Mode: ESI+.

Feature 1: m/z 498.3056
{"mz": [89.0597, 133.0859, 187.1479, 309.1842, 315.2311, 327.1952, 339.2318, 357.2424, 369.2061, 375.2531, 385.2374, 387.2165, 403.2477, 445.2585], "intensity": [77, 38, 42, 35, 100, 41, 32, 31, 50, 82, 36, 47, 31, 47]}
Fragment formulas: 445.2585 C26H37O6+, 387.2165 C23H31O5+, 375.2531 C23H35O4+, 369.2061 C23H29O4+, 315.2311 C21H31O2+, 89.0597 C4H9O2+. C26H44NO8+; most likely C26H40O8 as [M+NH4]+. No structure assigned. (p = 0.87). Elutes at 3.9 min.

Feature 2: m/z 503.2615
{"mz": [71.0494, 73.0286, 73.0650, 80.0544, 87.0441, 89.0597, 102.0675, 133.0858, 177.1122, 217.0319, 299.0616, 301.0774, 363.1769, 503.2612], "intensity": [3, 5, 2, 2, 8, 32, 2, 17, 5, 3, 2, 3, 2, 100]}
Peaks explained: 177.1122 C8H17O4+, 89.0597 C4H9O2+, 87.0441 C4H7O2+, 73.0286 C3H5O2+. Best ion formula, uncertain: C26H40NaO8+. (p = 0.51). Elutes at 3.8 min.

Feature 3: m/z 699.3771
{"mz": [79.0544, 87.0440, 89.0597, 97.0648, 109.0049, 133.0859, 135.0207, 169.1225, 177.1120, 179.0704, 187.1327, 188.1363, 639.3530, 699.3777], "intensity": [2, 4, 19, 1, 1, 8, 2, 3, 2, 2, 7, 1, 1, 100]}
C30H60NaO16+; most likely C30H60O16 as [M+Na]+. No structure assigned. This ion alone may not settle the call. (p = 0.72). Elutes at 3.5 min.

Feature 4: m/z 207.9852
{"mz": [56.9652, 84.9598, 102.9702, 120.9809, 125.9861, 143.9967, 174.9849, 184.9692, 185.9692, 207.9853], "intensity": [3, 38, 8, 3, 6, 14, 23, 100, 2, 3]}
Reads as inorganic or metal-containing ion. (p = 0.80). Elutes at 3.6 min.

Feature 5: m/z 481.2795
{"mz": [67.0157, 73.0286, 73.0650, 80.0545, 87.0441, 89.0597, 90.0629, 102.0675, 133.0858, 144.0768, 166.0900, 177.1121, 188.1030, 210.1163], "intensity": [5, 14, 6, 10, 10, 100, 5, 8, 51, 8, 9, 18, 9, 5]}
Best ion formula, uncertain: C26H41O8+. This scan alone may not settle the call. (p = 0.75). Elutes at 3.9 min.

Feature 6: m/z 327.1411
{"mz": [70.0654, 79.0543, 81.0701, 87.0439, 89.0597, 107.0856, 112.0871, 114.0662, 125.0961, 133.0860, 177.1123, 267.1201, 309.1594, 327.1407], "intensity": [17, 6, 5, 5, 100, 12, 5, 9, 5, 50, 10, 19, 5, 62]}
Ranked ion formulas (unconfirmed): C12H19N6O5+ (score 0.19, explains 93%). Losses from the precursor: C2H4O2 to 267.1201. By mass alone: 125.0961 C8H13O+, 114.0662 C4H8N3O+, 107.0856 C8H11+, 89.0597 C4H9O2+, 87.0439 C4H7O2+, 81.0701 C6H9+, 79.0543 C6H7+, 70.0654 C4H8N+. Commonly read as 89.0597 (polyethylene glycol unit), 70.0654 (proline immonium), though other structures fit. Elutes at 3.8 min.

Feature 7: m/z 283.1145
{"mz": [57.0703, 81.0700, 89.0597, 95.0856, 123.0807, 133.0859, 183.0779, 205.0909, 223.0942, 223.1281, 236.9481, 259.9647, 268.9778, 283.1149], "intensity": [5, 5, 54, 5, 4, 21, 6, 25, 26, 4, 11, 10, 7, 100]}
Fragment formulas: 223.0942 C10H16NaO4+, 123.0807 C8H11O+, 95.0856 C7H11+, 89.0597 C4H9O2+, 81.0700 C6H9+, 57.0703 C4H9+. C12H20NaO6+; most likely C12H20O6 as [M+Na]+. No structure assigned. (p = 0.85). Elutes at 3.7 min.

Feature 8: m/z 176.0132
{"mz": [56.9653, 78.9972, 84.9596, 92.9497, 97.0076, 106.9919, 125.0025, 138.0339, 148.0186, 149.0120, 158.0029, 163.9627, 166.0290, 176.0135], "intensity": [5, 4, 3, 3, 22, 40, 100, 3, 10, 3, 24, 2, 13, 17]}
Probably not a sample metabolite as such: calcium adduct ion, CaC6H6N3O+. This scan alone may not settle the call. (p = 0.81). Elutes at 3.9 min.

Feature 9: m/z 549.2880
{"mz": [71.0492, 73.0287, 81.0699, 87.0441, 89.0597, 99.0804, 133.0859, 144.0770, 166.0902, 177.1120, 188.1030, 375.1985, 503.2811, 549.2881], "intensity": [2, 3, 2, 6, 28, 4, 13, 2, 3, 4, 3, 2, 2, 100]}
[M+Na]+ of C24H46O12; best candidate, uncertain: O=C(CCCCCCC(=O)OCCOCCOCCOCCO)OCCOCCOCCOCCO. This ion alone may not settle the call. (p = 0.50). Elutes at 3.8 min.

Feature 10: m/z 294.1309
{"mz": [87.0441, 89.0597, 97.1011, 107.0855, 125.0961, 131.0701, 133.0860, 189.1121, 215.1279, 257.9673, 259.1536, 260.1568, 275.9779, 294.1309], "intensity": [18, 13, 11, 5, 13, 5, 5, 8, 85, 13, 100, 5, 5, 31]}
Best ion formula, uncertain: C10H25KNO6+. This ion alone may not settle the call. Elutes at 3.5 min.

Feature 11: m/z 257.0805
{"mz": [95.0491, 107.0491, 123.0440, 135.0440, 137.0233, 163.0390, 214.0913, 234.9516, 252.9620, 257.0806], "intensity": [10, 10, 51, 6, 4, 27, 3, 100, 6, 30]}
The ion is C15H13O4+. Elutes at 3.6 min.

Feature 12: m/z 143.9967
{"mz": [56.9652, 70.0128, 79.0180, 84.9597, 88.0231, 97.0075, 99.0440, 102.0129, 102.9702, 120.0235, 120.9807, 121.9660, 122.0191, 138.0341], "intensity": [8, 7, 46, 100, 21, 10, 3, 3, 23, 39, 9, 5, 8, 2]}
Reads as inorganic or metal-containing ion. This scan alone may not settle the call. (p = 0.78). Elutes at 3.9 min.

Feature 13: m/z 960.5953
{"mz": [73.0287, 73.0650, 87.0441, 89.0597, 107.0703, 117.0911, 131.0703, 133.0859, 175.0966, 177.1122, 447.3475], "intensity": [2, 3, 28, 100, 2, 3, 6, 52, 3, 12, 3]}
Fragment formulas: 177.1122 C8H17O4+, 89.0597 C4H9O2+, 87.0441 C4H7O2+. Likely OCCOCCOCCOCCOCCOCCOCCOCCOCCOCCOCCOCCOCCOCCOCCOCCOCCOCCOCCOCCOCCO (C42H86O22, [M+NH4]+). (p = 0.77). Elutes at 3.6 min.
Structure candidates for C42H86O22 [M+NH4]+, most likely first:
0.77 OCCOCCOCCOCCOCCOCCOCCOCCOCCOCCOCCOCCOCCOCCOCCOCCOCCOCCOCCOCCOCCO
0.23 other

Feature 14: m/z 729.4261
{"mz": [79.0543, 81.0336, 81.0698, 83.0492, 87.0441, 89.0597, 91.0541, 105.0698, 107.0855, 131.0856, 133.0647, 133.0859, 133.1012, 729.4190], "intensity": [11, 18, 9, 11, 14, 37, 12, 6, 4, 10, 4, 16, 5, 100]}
Ranked ion formulas (unconfirmed): C34H65O16+ (score 0.70, explains 97%). If right, neutral C34H64O16, [M+H]+. If C34H65O16+: fragment formulas: 91.0541 C7H7+, 89.0597 C4H9O2+, 87.0441 C4H7O2+, 81.0336 C5H5O+. Elutes at 3.6 min.

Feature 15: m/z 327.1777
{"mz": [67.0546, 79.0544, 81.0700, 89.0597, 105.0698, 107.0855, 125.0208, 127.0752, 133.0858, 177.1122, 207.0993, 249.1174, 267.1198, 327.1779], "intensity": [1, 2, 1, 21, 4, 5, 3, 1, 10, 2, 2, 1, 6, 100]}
C15H28NaO6+; most likely C15H28O6 as [M+Na]+. No structure assigned. This scan alone may not settle the call. (p = 0.75). Elutes at 3.9 min.

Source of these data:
Source: Homo sapiens
MS platform: Q Exactive
Study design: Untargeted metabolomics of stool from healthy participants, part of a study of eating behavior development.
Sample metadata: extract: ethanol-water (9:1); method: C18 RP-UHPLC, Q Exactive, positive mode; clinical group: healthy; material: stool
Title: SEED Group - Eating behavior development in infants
